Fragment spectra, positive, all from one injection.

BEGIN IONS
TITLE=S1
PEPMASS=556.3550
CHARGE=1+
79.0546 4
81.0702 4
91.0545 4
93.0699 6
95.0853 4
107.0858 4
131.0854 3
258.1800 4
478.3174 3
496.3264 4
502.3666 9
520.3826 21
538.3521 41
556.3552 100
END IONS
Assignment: By mass alone: 131.0854 C10H11+, 107.0858 C8H11+, 95.0853 C7H11+, 93.0699 C7H9+, 91.0545 C7H7+, 81.0702 C6H9+, 79.0546 C6H7+. No confident formula. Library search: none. Retention time: 3.3 min.

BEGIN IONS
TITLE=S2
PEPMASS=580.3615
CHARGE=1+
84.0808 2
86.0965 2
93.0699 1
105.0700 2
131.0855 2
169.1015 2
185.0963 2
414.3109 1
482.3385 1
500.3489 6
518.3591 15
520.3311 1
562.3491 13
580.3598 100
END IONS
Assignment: Precursor loses H2O to 562.3491. Tentative formulas, best first: C28H55NO9P+ 0.68; C33H51NNaO6+ 0.17; C30H50N3O8+ 0.15. Top candidate: [M+H]+ of C28H54NO9P. If C28H55NO9P+: peaks explained: 562.3491 C28H53NO8P+, 518.3591 C27H53NO6P+, 500.3489 C27H51NO5P+, 482.3385 C27H49NO4P+, 185.0963 C13H13O+, 169.1015 C13H13+, 131.0855 C10H11+, 105.0700 C8H9+, 93.0699 C7H9+, 86.0965 C5H12N+, 84.0808 C5H10N+. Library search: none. Retention time: 3.4 min.

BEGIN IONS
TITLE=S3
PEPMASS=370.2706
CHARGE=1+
126.1278 54 C8H16N+
140.1434 100 C9H18N+
225.1964 34 C13H25N2O+
253.1918 12 C14H25N2O2+
253.2278 45 C15H29N2O+
257.1857 8 C13H25N2O3+
281.2220 14 C16H29N2O2+
370.2720 8 precursor
END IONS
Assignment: Ion formula probably C19H36N3O4+. This scan alone may not settle the call. Retention time: 3.3 min.

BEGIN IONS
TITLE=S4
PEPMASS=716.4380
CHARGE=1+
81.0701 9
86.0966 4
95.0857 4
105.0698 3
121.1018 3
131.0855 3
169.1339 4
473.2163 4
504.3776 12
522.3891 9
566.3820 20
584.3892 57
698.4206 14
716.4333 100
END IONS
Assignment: By mass alone: 169.1339 C9H17N2O+, 131.0855 C10H11+, 121.1018 C9H13+, 105.0698 C8H9+, 95.0857 C7H11+, 86.0966 C5H12N+, 81.0701 C6H9+. No confident formula. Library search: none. Retention time: 3.7 min.

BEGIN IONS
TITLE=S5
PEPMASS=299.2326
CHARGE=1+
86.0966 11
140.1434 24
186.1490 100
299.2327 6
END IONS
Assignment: Tentative formulas, best first: C16H31N2O3+ 0.90. Top candidate: [M+H]+ of C16H30N2O3. If C16H31N2O3+: fragment formulas: 186.1490 C10H20NO2+, 140.1434 C9H18N+, 86.0966 C5H12N+. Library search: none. Retention time: 3.2 min.

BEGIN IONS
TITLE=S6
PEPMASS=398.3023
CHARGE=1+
86.0964 4 C5H12N+
126.1278 78 C8H16N+
140.1434 88 C9H18N+
172.1332 6 C9H18NO2+
239.2119 100 C14H27N2O+
253.2274 4 C15H29N2O+
267.2065 34 C15H27N2O2+
285.2166 10 C15H29N2O3+
398.3057 10 precursor
END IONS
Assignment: Ion formula probably C21H40N3O4+. Retention time: 3.7 min.

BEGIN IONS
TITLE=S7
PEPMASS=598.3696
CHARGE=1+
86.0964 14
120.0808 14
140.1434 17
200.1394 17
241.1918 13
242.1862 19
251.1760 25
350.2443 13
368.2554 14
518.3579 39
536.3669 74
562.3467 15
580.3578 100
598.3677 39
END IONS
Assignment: Precursor loses H2O to 580.3578, 2 H2O to 562.3467. Tentative formulas, best first: C30H52N3O9+ 0.59. Top candidate: [M+H]+ of C30H51N3O9. If C30H52N3O9+: fragment formulas: 580.3578 C30H50N3O8+, 562.3467 C30H48N3O7+, 518.3579 C29H48N3O5+, 368.2554 C19H34N3O4+, 350.2443 C19H32N3O3+, 251.1760 C14H23N2O2+, 242.1862 C12H24N3O2+, 241.1918 C13H25N2O2+, 200.1394 C9H18N3O2+, 140.1434 C9H18N+, 120.0808 C8H10N+, 86.0964 C5H12N+. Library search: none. Retention time: 3.5 min.

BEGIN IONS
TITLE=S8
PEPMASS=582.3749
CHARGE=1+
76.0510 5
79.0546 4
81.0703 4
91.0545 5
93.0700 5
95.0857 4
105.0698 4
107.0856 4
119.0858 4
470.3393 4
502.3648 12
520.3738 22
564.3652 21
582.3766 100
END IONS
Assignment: Precursor loses H2O to 564.3652. Tentative formulas, best first: C30H52N3O8+ 0.82. Top candidate: [M+H]+ of C30H51N3O8. If C30H52N3O8+: fragments: 564.3652 C30H50N3O7+, 520.3738 C29H50N3O5+, 502.3648 C29H48N3O4+, 470.3393 C28H44N3O3+, 119.0858 C9H11+, 107.0856 C8H11+, 105.0698 C8H9+, 95.0857 C7H11+, 93.0700 C7H9+, 91.0545 C7H7+, 81.0703 C6H9+, 79.0546 C6H7+. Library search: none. Retention time: 3.8 min.

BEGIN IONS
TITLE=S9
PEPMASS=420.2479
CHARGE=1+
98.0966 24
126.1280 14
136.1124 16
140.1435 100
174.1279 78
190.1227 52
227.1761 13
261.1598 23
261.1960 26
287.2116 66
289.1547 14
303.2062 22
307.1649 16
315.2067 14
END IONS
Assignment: By mass alone: 174.1279 C12H16N+, 140.1435 C9H18N+, 136.1124 C9H14N+, 126.1280 C8H16N+, 98.0966 C6H12N+. Tentative formulas, best first: C22H34N3O5+ 0.31. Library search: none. Retention time: 3.1 min.

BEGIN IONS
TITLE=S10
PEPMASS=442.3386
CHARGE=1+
86.0965 6
115.0757 9 C6H11O2+
117.0911 100 C6H13O2+
175.1329 42 C9H19O3+
233.1747 17 C12H25O4+
251.1847 6 C12H27O5+
425.3114 17 C21H45O8+
END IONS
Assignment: [M+NH4]+ of C21H44O8, probably PPG (7), CC(O)COC(C)COC(C)COC(C)COC(C)COC(C)COC(C)CO. Class: Organooxygen compounds. Retention time: 3.6 min.
Possible structures for C21H44O8 [M+NH4]+ (probability): PPG (7), CC(O)COC(C)COC(C)COC(C)COC(C)COC(C)COC(C)CO (76%); CC(O)COCC(C)OCC(C)OCC(C)OCC(C)OCC(C)OCC(C)O (4%); something else (20%)

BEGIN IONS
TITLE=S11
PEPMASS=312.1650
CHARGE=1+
75.0445 6 C3H7O2+
87.0079 6 C3H3O3+
115.0391 6 C5H7O3+
118.0500 48
119.0341 100 C4H7O4+
133.0497 13 C5H9O4+
143.0704 12 C7H11O3+
161.0447 75 C6H9O5+
171.0289 11 C7H7O5+
175.0967 11 C8H15O4+
189.0396 34
203.0551 18
221.0660 41
END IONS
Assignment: Ion formula probably C12H26NO8+. This ion alone may not settle the call. Retention time: 2.9 min.

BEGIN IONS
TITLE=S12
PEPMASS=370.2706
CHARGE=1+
86.0966 6 C5H12N+
98.0965 61 C6H12N+
140.1435 63 C9H18N+
211.1807 100 C12H23N2O+
239.1756 30 C13H23N2O2+
253.2276 11 C15H29N2O+
257.1860 15 C13H25N2O3+
271.2016 7 C14H27N2O3+
370.2714 10 precursor
END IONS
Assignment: Ion formula probably C19H36N3O4+. This scan alone may not settle the call. Retention time: 3.2 min.

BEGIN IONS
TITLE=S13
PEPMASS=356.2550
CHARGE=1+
86.0967 4 C5H12N+
126.1279 32 C8H16N+
140.1435 100 C9H18N+
172.1334 8 C9H18NO2+
197.1649 4 C11H21N2O+
239.2121 31 C14H27N2O+
243.1705 10 C12H23N2O3+
253.2276 36 C15H29N2O+
267.2067 9 C15H27N2O2+
281.2223 8 C16H29N2O2+
356.2551 9 precursor
END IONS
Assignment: Ion formula probably C18H34N3O4+. Retention time: 3.0 min.

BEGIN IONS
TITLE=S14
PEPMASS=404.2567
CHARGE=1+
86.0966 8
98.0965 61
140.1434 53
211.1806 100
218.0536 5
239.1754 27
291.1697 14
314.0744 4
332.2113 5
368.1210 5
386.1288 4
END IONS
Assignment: By mass alone: 140.1434 C9H18N+, 98.0965 C6H12N+, 86.0966 C5H12N+. No confident formula. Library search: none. Retention time: 3.3 min.

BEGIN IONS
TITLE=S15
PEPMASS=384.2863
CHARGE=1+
126.1277 100 C8H16N+
140.1434 7 C9H18N+
225.1963 66 C13H25N2O+
239.2118 8 C14H27N2O+
253.1909 22 C14H25N2O2+
285.2168 4 C15H29N2O3+
384.2873 5 precursor
END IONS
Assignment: Ion C20H38N3O4+, likely [M+H]+ of C20H37N3O4; structure open. Class: Carboxylic acids and derivatives. Retention time: 3.3 min.

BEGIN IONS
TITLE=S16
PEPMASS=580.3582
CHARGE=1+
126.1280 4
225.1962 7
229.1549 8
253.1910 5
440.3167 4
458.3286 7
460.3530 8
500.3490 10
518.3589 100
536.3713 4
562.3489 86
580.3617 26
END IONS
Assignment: Precursor loses H2O to 562.3489. Tentative formulas, best first: C30H50N3O8+ 0.82. Top candidate: [M+H]+ of C30H49N3O8. If C30H50N3O8+: peaks explained: 562.3489 C30H48N3O7+, 536.3713 C29H50N3O6+, 518.3589 C29H48N3O5+, 500.3490 C29H46N3O4+, 460.3530 C27H46N3O3+, 458.3286 C28H44NO4+, 440.3167 C28H42NO3+, 253.1910 C14H25N2O2+, 229.1549 C11H21N2O3+, 225.1962 C13H25N2O+, 126.1280 C8H16N+. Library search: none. Retention time: 3.6 min.

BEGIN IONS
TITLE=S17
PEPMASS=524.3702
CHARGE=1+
81.0701 3 C6H9+
93.0700 5 C7H9+
105.0700 4 C8H9+
133.1012 4 C10H13+
444.3588 14 C27H46N3O2+
506.3591 87 C28H48N3O5+
524.3707 100 precursor
END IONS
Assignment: Ion formula probably C28H50N3O6+. Retention time: 3.5 min.

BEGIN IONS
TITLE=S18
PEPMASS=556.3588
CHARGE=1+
79.0545 4 C6H7+
81.0701 5 C6H9+
91.0544 4 C7H7+
93.0700 4 C7H9+
95.0858 3 C7H11+
107.0854 4 C8H11+
119.0859 3 C9H11+
124.1123 4 C8H14N+
228.1723 4
242.1867 8 C12H24N3O2+
270.1810 15 C13H24N3O3+
520.3376 28 C28H46N3O6+
538.3480 53 C28H48N3O7+
556.3582 100 precursor
END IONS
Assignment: Ion C28H50N3O8+, likely [M+H]+ of C28H49N3O8; structure open. Retention time: 3.0 min.

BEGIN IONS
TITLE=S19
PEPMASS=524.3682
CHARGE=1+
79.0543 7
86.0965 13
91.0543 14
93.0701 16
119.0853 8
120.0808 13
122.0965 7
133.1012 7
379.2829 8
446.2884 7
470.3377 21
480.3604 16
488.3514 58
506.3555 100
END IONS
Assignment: Precursor loses 3 H2O to 470.3377. By mass alone: 133.1012 C10H13+, 122.0965 C8H12N+, 120.0808 C8H10N+, 119.0853 C9H11+, 93.0701 C7H9+, 91.0543 C7H7+, 86.0965 C5H12N+, 79.0543 C6H7+. No confident formula. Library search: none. Retention time: 3.3 min.

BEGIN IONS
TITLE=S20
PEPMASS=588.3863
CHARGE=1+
86.0966 10 C5H12N+
159.0919 18
160.0952 7
231.0776 6
263.1392 5
358.1953 6
534.3557 4
552.3638 16
570.3755 100 C32H53NNaO6+
588.3875 51 precursor
END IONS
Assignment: Ion formula probably C32H55NNaO7+. Retention time: 3.3 min.

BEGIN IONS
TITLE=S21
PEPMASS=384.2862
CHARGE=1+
126.1278 100 C8H16N+
140.1434 19 C9H18N+
225.1964 57 C13H25N2O+
239.2118 23 C14H27N2O+
253.1910 20 C14H25N2O2+
267.2065 8 C15H27N2O2+
285.2168 4 C15H29N2O3+
384.2856 5 precursor
END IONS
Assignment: Ion C20H38N3O4+, likely [M+H]+ of C20H37N3O4; structure open. Class: Carboxylic acids and derivatives. Retention time: 3.7 min.

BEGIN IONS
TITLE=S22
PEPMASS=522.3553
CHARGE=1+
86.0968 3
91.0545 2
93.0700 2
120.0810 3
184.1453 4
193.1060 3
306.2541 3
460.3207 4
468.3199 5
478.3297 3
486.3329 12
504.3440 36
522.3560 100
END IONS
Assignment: Precursor loses H2O to 504.3440, 2 H2O to 486.3329. By mass alone: 120.0810 C8H10N+, 86.0968 C5H12N+. Tentative formulas, best first: C28H48N3O6+ 0.36; C31H49NNaO4+ 0.09. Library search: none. Retention time: 3.3 min.

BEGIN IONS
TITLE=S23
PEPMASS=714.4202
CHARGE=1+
81.0702 3 C6H9+
86.0966 14 C5H12N+
91.0543 5 C7H7+
119.0857 5 C9H11+
124.1123 4 C8H14N+
502.3635 13
520.3776 12
564.3671 7
582.3748 65
714.4179 100 precursor
END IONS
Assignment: Ion formula probably C38H61NNaO10+. Retention time: 3.8 min.

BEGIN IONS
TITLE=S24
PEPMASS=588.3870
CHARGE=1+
76.0508 3
86.0967 4 C5H12N+
93.0699 3 C7H9+
107.0857 3 C8H11+
119.0856 3 C9H11+
133.1013 3 C10H13+
231.0768 8
474.3167 2
492.3331 5 C28H46NO6+
510.3451 3 C28H48NO7+
534.3553 8
552.3643 28
570.3755 49 C32H53NNaO6+
588.3859 100 precursor
END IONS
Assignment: Ion formula probably C32H55NNaO7+. Retention time: 3.0 min.

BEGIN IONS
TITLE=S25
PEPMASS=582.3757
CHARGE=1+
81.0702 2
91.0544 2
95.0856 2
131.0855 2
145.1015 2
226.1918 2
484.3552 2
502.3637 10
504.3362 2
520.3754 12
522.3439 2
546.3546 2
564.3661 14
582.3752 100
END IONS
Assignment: Precursor loses H2O to 564.3661, 2 H2O to 546.3546. Tentative formulas, best first: C30H52N3O8+ 0.89. Top candidate: [M+H]+ of C30H51N3O8. If C30H52N3O8+: main product ions: 564.3661 C30H50N3O7+, 546.3546 C30H48N3O6+, 522.3439 C29H48NO7+, 520.3754 C29H50N3O5+, 502.3637 C29H48N3O4+, 484.3552 C29H46N3O3+, 226.1918 C12H24N3O+, 145.1015 C11H13+, 131.0855 C10H11+, 95.0856 C7H11+, 91.0544 C7H7+, 81.0702 C6H9+. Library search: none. Retention time: 3.5 min.

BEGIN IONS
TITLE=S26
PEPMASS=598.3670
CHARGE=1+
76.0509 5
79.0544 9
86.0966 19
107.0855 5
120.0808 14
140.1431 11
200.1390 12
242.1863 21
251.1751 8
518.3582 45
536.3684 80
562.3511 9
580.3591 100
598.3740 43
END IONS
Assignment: Precursor loses H2O to 580.3591. By mass alone: 140.1431 C9H18N+, 120.0808 C8H10N+, 107.0855 C8H11+, 86.0966 C5H12N+, 79.0544 C6H7+. Tentative formulas, best first: C30H52N3O9+ 0.25; C28H53N3NaO9+ 0.23. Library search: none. Retention time: 3.5 min.

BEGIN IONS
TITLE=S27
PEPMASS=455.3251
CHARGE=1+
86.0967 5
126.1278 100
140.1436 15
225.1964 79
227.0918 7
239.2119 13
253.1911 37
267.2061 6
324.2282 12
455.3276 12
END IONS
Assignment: By mass alone: 140.1436 C9H18N+, 126.1278 C8H16N+. Tentative formulas, best first: C28H43N2O3+ 0.16. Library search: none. Retention time: 3.5 min.

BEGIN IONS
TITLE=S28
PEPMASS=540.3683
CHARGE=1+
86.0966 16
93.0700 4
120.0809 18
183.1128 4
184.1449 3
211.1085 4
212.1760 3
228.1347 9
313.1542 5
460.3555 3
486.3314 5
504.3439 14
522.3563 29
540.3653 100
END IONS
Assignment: Precursor loses H2O to 522.3563. By mass alone: 120.0809 C8H10N+, 93.0700 C7H9+, 86.0966 C5H12N+. No confident formula. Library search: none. Retention time: 3.0 min.

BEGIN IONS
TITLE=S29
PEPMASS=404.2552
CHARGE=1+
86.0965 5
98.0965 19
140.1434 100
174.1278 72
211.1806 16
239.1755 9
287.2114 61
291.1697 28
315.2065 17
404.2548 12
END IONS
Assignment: By mass alone: 174.1278 C12H16N+, 140.1434 C9H18N+, 98.0965 C6H12N+. Tentative formulas, best first: C22H34N3O4+ 0.47. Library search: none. Retention time: 3.5 min.

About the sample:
Species: Amycolatopsis
Instrument: Q-Exactive
Preparation in this study: Cell culture extracts analysed by LC-MS/MS on a Q-Exactive instrument.
Study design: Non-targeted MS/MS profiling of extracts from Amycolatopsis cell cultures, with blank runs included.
Method: Q-Exactive LC-MS/MS
Material: cell culture extract
Study: Amycolatopsis Extracts
MassIVE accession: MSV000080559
